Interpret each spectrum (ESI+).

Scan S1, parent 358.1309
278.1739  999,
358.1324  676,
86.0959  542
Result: C16H24NO6S+; most likely C16H23NO6S as [M+H]+. No structure assigned. Estimated probability 0.97. Elutes at 1.4 min. Collision energy 20.
Ranked candidates for C16H23NO6S [M+H]+: Desmethyltetrahydropiperine sulfate, O=C(CCCCc1ccc(O)c(OS(=O)(=O)O)c1)N1CCCCC1 (0.50); O=C(CCCCc1ccc(OS(=O)(=O)O)c(O)c1)N1CCCCC1 (in silico) (0.03); other (0.47)
Peaks: 358.1324 = C16H24NO6S+ precursor; 278.1739 = C16H24NO3+ (loss of SO3); 86.0959 = C5H12N+

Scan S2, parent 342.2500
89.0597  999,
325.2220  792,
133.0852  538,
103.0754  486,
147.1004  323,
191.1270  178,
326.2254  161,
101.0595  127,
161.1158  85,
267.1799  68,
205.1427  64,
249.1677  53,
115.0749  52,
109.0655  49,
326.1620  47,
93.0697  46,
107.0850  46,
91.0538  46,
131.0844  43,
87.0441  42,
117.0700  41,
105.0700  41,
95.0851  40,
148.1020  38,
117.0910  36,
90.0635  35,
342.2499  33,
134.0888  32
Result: C15H36NO7+; most likely C15H32O7 as [M+NH4]+. No structure assigned. Estimated probability 0.90. Elutes at 2.2 min. Collision energy 20.
Peaks: 342.2499 = C15H36NO7+ precursor; 325.2220 = C15H33O7+ (loss of NH3); 267.1799 = C12H27O6+ (loss of C3H9NO); 249.1677 = C12H25O5+ (loss of C3H11NO2); 161.1158 = C8H17O3+; 147.1004 = C7H15O3+; 133.0852 = C6H13O3+; 131.0844 = C10H11+; 117.0700 = C9H9+; 115.0749 = C6H11O2+; 109.0655 = C7H9O+; 107.0850 = C8H11+; 105.0700 = C8H9+; 103.0754 = C5H11O2+; 101.0595 = C5H9O2+; 95.0851 = C7H11+; 93.0697 = C7H9+; 91.0538 = C7H7+; 89.0597 = C4H9O2+; 87.0441 = C4H7O2+

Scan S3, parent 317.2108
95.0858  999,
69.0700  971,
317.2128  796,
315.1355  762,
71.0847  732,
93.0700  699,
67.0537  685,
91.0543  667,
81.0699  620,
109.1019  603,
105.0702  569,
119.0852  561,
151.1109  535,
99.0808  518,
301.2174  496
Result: Best ion formula, uncertain: C20H29O3+. Estimated probability 0.76. Elutes at 2.3 min. Collision energy 20.
Peaks: 317.2128 = C20H29O3+ precursor; 151.1109 = C10H15O+; 119.0852 = C9H11+; 109.1019 = C8H13+; 105.0702 = C8H9+; 99.0808 = C6H11O+; 95.0858 = C7H11+; 93.0700 = C7H9+; 91.0543 = C7H7+; 81.0699 = C6H9+; 71.0847 = C5H11+; 69.0700 = C5H9+; 67.0537 = C5H7+

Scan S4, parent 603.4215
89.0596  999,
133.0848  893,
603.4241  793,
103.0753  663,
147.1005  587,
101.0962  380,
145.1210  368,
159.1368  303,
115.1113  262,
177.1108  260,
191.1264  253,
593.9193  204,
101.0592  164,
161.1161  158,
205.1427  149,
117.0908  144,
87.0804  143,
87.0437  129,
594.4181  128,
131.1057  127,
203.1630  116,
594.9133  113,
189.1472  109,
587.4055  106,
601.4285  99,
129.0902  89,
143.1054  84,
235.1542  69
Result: Likely multiply charged ion. Another ion of the same compound would help confirm this. Estimated probability 0.90. The spectrum may be mixed. Elutes at 2.0 min. Collision energy 20.

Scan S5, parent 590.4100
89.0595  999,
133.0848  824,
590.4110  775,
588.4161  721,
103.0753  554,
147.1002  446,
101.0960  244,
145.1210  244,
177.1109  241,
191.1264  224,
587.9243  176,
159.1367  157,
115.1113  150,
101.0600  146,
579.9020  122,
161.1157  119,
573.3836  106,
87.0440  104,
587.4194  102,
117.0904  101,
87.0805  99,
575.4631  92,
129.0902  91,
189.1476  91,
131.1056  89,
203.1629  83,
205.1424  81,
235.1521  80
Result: C27H60NO12+; most likely C27H56O12 as [M+NH4]+. No structure assigned. Likely class: Organooxygen compounds. Estimated probability 0.90. Elutes at 2.1 min. Collision energy 20.
Peaks: 590.4110 = C27H60NO12+ precursor; 573.3836 = C27H57O12+ (loss of NH3); 235.1521 = C11H23O5+; 205.1424 = C10H21O4+; 203.1629 = C11H23O3+; 191.1264 = C9H19O4+; 189.1476 = C10H21O3+; 177.1109 = C8H17O4+; 161.1157 = C8H17O3+; 159.1367 = C9H19O2+; 147.1002 = C7H15O3+; 145.1210 = C8H17O2+; 133.0848 = C6H13O3+; 131.1056 = C7H15O2+; 129.0902 = C7H13O2+; 117.0904 = C6H13O2+; 115.1113 = C7H15O+; 103.0753 = C5H11O2+; 101.0960 = C6H13O+; 101.0600 = C5H9O2+; 89.0595 = C4H9O2+; 87.0805 = C5H11O+; 87.0440 = C4H7O2+

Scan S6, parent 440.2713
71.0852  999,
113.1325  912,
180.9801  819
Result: Ion formula C20H42NO7S+; adduct and structure open. Estimated probability 0.93. Elutes at 1.2 min. Collision energy 20.
Ranked candidates for C20H38O7S [M+NH4]+: Docusate, CCCCC(CC)COC(=O)CC(C(=O)OCC(CC)CCCC)S(=O)(=O)O (0.30); CC(COC(=O)CC(C(=O)OCC(C)CC(C)(C)C)S(=O)(=O)O)CC(C)(C)C (0.08); 1,4-dioctoxy-1,4-dioxobutane-2-sulfonic acid, CCCCCCCCOC(=O)CC(C(=O)OCCCCCCCC)S(=O)(=O)O (0.07); 1,4-di(octan-3-yloxy)-1,4-dioxobutane-2-sulfonic acid, CCCCCC(CC)OC(=O)CC(C(=O)OC(CC)CCCCC)S(=O)(=O)O (0.06); 1,4-bis(6-methylheptoxy)-1,4-dioxobutane-2-sulfonic acid, CC(C)CCCCCOC(=O)CC(C(=O)OCCCCCC(C)C)S(=O)(=O)O (0.05); other (0.44)
Peaks: 180.9801 = C4H5O6S+; 113.1325 = C8H17+; 71.0852 = C5H11+

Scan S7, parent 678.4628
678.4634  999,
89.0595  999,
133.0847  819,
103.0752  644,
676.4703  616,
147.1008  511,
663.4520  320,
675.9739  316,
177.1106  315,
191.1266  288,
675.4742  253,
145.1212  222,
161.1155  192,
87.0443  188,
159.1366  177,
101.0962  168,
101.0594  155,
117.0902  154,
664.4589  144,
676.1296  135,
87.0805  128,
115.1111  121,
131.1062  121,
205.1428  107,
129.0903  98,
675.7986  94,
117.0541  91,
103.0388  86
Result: C31H68NO14+; most likely C31H64O14 as [M+NH4]+. No structure assigned. Likely class: Organooxygen compounds. Estimated probability 0.87. Elutes at 2.2 min. Collision energy 20.
Ranked candidates for C31H64O14 [M+NH4]+: CCCCOCCOCCOCCOCCOCCOCCOCCOCCOCCOCCOCCOCCOCCOC (in silico) (0.11); CCCOCC(C)OCC(C)OCCOCCOCCOCCOCCOCCOCCOCCOCCOCCOCCO (0.04); other (0.85)
Peaks: 678.4634 = C31H68NO14+ precursor; 205.1428 = C10H21O4+; 191.1266 = C9H19O4+; 177.1106 = C8H17O4+; 161.1155 = C8H17O3+; 159.1366 = C9H19O2+; 147.1008 = C7H15O3+; 145.1212 = C8H17O2+; 133.0847 = C6H13O3+; 131.1062 = C7H15O2+; 129.0903 = C7H13O2+; 117.0902 = C6H13O2+; 117.0541 = C5H9O3+; 115.1111 = C7H15O+; 103.0752 = C5H11O2+; 103.0388 = C4H7O3+; 101.0962 = C6H13O+; 101.0594 = C5H9O2+; 89.0595 = C4H9O2+; 87.0805 = C5H11O+; 87.0443 = C4H7O2+

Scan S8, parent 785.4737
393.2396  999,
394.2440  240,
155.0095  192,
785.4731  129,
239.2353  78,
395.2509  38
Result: Best ion formula, uncertain: C38H75O12P2+. Another ion of the same compound would help confirm this. Estimated probability 0.80. Elutes at 1.5 min. Collision energy 20.
Peaks: 785.4731 = C38H75O12P2+ precursor; 239.2353 = C16H31O+; 155.0095 = C3H8O5P+

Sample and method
Species: Homo sapiens
Mass spectrometer: Bruker Impact II QqTOF
Run details: material: serum; method: HILIC; SeQuant ZIC-pHILIC Column; Bruker Impact II QqTOF; clinical group: compensated NAFLD-related cirrhosis; chromatography: HILIC; SeQuant ZIC-pHILIC Column
Dataset: Cirrhosis-related metabolomics study
